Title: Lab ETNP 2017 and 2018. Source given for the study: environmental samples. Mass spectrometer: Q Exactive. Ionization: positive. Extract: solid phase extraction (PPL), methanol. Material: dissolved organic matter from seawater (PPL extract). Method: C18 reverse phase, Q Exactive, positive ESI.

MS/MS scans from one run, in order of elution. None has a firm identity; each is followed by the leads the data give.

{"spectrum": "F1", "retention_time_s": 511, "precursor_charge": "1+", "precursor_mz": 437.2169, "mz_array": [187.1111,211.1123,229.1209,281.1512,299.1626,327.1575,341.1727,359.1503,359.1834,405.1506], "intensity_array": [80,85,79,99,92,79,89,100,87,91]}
Ion formula C23H33O8+; adduct and structure open. This scan alone may not settle the call.

{"spectrum": "F2", "retention_time_s": 517, "precursor_charge": "1+", "precursor_mz": 206.1306, "mz_array": [83.0857,93.0699,97.0648,100.0757,107.0856,111.1169,135.1168,153.1274,170.1540,206.1308], "intensity_array": [13,14,19,17,18,18,38,28,16,100], "label": ["C6H11+","C7H9+","C6H9O+","C5H10NO+","C8H11+ loss of C2H10ClNO","C8H15+ loss of C2H6ClNO","","","C10H20NO+ loss of HCl","C10H21ClNO+ precursor"]}
Best ion formula, uncertain: C10H21ClNO+.

{"spectrum": "F3", "retention_time_s": 519, "precursor_mz": 391.1747, "mz_array": [149.0234,167.0337,225.1279,253.1225,271.1331,285.1487,313.1437,313.1804,373.2054,391.1733], "intensity_array": [100,10,7,7,7,8,8,7,7,41], "label": ["C8H5O3+","C8H7O4+","C16H17O+","C17H17O2+","C17H19O3+","C18H21O3+","C19H21O4+ loss of C2H6O3","C20H25O3+ loss of CH2O4","","C21H27O7+ precursor"]}
Likely formula C21H26O7 ([M+H]+, ion C21H27O7+).
